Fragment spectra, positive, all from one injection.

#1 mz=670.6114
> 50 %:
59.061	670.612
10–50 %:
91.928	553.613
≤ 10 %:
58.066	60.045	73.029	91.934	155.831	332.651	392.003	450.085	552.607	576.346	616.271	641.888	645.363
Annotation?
The ion is C42H81NNaO3+. Another ion of the same compound would help confirm this. Elutes at 14.7 min.

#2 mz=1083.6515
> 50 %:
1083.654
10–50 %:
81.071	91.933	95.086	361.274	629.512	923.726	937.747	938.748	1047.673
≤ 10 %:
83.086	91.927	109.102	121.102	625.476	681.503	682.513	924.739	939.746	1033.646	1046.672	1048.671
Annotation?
Mass differences fit HCl to 1047.673. By mass alone: 121.102 C9H13+, 109.102 C8H13+, 95.086 C7H11+, 83.086 C6H11+, 81.071 C6H9+. Elutes at 15.1 min.

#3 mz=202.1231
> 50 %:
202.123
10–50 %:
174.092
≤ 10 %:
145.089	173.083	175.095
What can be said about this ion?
Tentatively 6-ethoxy-2,4-dimethylquinoline, CCOc1ccc2nc(C)cc(C)c2c1 (C13H15NO, [M+H]+). Estimated probability 0.67. Elutes at 14.8 min.
Assigned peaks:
m/z 174.092 C11H12NO+ (C2H4 lost)
m/z 202.123 precursor
Chance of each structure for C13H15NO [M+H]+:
67% 6-ethoxy-2,4-dimethylquinoline, CCOc1ccc2nc(C)cc(C)c2c1
33% none of these

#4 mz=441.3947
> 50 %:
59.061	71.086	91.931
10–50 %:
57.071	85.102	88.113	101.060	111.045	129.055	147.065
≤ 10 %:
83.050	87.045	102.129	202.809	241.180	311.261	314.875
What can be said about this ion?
Likely formula C27H52O4 ([M+H]+, ion C27H53O4+). Likely class: Fatty Acyls. Estimated probability 0.89. Elutes at 15.1 min.
Assigned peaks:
m/z 57.071 C4H9+
m/z 71.086 C5H11+
m/z 83.050 C5H7O+
m/z 85.102 C6H13+
m/z 87.045 C4H7O2+
m/z 101.060 C5H9O2+
m/z 111.045 C6H7O2+
m/z 129.055 C6H9O3+
m/z 147.065 C6H11O4+
m/z 241.180 C14H25O3+
m/z 311.261 C19H35O3+
Chance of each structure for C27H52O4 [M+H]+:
14% CCCCCCCCCCCCCOC(=O)CCCCC(=O)OCCCCCCCC (in silico)
86% none of these

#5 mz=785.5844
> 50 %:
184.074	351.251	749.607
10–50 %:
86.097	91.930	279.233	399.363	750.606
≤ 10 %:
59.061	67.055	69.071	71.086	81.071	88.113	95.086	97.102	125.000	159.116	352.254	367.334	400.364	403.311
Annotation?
Mass differences fit HCl to 749.607. By mass alone: 95.086 C7H11+, 88.113 C5H14N+, 86.097 C5H12N+, 81.071 C6H9+. Elutes at 14.7 min.

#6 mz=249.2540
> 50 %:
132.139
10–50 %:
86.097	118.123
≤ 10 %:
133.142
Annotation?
By mass alone: 132.139 C7H18NO+, 118.123 C6H16NO+. Elutes at 14.7 min.

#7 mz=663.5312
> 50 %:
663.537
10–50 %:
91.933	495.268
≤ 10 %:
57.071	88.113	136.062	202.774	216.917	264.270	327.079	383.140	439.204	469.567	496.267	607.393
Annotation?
By mass alone: 88.113 C5H14N+, 57.071 C4H9+. Elutes at 15.0 min.

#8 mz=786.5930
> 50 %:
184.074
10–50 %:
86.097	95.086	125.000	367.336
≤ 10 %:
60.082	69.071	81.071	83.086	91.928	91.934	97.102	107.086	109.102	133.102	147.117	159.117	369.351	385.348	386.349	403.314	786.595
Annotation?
By mass alone: 159.117 C12H15+, 147.117 C11H15+, 109.102 C8H13+, 97.102 C7H13+, 95.086 C7H11+, 86.097 C5H12N+, 81.071 C6H9+, 69.071 C5H9+. Elutes at 14.9 min.

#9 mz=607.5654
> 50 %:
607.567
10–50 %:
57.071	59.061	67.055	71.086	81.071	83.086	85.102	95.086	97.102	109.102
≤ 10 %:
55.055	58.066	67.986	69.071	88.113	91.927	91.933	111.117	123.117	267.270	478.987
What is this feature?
Likely formula C39H76O5 ([M+H-H2O]+, ion C39H75O4+). Likely class: Glycerolipids. Estimated probability 0.87. Elutes at 15.1 min.
Assigned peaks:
m/z 55.055 C4H7+
m/z 57.071 C4H9+
m/z 67.055 C5H7+
m/z 69.071 C5H9+
m/z 71.086 C5H11+
m/z 81.071 C6H9+
m/z 83.086 C6H11+
m/z 85.102 C6H13+
m/z 95.086 C7H11+
m/z 97.102 C7H13+
m/z 109.102 C8H13+
m/z 111.117 C8H15+
m/z 123.117 C9H15+
m/z 267.270 C18H35O+
m/z 607.567 precursor

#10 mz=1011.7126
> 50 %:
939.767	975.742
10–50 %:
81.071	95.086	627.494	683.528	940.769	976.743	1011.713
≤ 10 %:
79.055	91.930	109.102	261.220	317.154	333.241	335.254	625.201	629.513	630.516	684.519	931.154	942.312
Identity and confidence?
Mass differences fit HCl to 975.742. By mass alone: 95.086 C7H11+, 81.071 C6H9+. Elutes at 15.0 min.

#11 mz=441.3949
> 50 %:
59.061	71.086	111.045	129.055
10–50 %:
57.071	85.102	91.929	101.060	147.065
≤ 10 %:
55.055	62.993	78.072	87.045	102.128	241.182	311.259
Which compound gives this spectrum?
Likely formula C27H52O4 ([M+H]+, ion C27H53O4+). Likely class: Fatty Acyls. Estimated probability 0.89. Elutes at 14.7 min.
Assigned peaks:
m/z 55.055 C4H7+
m/z 57.071 C4H9+
m/z 71.086 C5H11+
m/z 85.102 C6H13+
m/z 87.045 C4H7O2+
m/z 101.060 C5H9O2+
m/z 111.045 C6H7O2+
m/z 129.055 C6H9O3+
m/z 147.065 C6H11O4+
m/z 241.182 C14H25O3+
m/z 311.259 C19H35O3+
Chance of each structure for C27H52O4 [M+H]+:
14% CCCCCCCCCCCCCOC(=O)CCCCC(=O)OCCCCCCCC (in silico)
86% none of these

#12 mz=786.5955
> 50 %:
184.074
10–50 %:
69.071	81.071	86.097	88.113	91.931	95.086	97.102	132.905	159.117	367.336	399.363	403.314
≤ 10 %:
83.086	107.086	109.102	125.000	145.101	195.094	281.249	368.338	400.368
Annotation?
Tentative composition C44H85NO8P+. A better scan would help confirm this. Estimated probability 0.69. Elutes at 15.3 min.
Assigned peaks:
m/z 69.071 C5H9+
m/z 81.071 C6H9+
m/z 83.086 C6H11+
m/z 86.097 C5H12N+
m/z 88.113 C5H14N+
m/z 95.086 C7H11+
m/z 97.102 C7H13+
m/z 107.086 C8H11+
m/z 109.102 C8H13+
m/z 125.000 C2H6O4P+
m/z 145.101 C11H13+
m/z 159.117 C12H15+
m/z 184.074 C5H15NO4P+
m/z 281.249 C18H33O2+
m/z 367.336 C27H43+
m/z 399.363 C28H47O+

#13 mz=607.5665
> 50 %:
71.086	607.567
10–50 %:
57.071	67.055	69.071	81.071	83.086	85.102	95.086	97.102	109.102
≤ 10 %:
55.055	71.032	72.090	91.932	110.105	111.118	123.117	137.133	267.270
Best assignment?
Likely formula C39H76O5 ([M+H-H2O]+, ion C39H75O4+). Likely class: Glycerolipids. Estimated probability 0.88. Elutes at 14.9 min.
Assigned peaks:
m/z 55.055 C4H7+
m/z 57.071 C4H9+
m/z 67.055 C5H7+
m/z 69.071 C5H9+
m/z 71.086 C5H11+
m/z 81.071 C6H9+
m/z 83.086 C6H11+
m/z 85.102 C6H13+
m/z 95.086 C7H11+
m/z 97.102 C7H13+
m/z 109.102 C8H13+
m/z 111.118 C8H15+
m/z 123.117 C9H15+
m/z 267.270 C18H35O+
m/z 607.567 precursor

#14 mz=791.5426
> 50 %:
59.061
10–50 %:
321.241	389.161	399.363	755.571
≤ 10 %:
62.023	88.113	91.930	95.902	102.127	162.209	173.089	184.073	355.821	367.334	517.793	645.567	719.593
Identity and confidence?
Mass differences fit HCl to 755.571. By mass alone: 102.127 C6H16N+, 88.113 C5H14N+, 59.061 C2H7N2+. Elutes at 15.1 min.

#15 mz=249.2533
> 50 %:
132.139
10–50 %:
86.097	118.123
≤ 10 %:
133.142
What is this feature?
By mass alone: 132.139 C7H18NO+, 118.123 C6H16NO+. Elutes at 15.0 min.

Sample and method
Organism: Homo sapiens
Mass spectrometer: Q-Exactive
Preparation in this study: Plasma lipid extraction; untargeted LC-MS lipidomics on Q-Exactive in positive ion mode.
Method: positive mode LC-MS, Q-Exactive
Material: plasma
Clinical group: normal control
Dataset: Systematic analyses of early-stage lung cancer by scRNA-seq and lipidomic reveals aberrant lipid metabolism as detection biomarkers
